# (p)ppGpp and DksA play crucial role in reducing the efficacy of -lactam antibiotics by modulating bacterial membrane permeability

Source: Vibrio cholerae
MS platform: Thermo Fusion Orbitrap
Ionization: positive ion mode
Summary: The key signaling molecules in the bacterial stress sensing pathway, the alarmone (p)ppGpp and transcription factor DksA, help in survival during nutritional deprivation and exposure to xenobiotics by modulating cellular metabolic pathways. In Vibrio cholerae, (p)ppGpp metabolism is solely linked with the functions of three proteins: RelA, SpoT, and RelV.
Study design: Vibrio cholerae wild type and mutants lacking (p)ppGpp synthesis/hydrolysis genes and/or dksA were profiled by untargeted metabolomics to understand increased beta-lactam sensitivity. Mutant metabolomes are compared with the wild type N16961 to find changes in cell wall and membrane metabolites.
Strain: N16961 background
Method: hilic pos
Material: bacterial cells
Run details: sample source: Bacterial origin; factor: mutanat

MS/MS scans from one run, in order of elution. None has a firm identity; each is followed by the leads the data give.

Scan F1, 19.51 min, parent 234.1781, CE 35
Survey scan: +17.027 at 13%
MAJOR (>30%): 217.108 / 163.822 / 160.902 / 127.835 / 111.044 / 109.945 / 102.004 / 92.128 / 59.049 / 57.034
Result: Best ion formula, uncertain: C12H25O4+. What was isolated is the M+1 isotope of that ion.

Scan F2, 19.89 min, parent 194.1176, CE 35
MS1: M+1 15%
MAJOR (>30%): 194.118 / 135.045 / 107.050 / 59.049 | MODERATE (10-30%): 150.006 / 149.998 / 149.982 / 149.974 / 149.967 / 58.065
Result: Ion formula C11H16NO2+; adduct and structure open.

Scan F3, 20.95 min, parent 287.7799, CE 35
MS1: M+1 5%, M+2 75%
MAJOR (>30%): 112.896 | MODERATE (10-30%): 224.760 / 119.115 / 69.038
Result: Likely inorganic or metal-containing ion.

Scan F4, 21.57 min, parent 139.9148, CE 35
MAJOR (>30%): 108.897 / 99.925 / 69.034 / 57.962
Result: Likely inorganic or metal-containing ion.
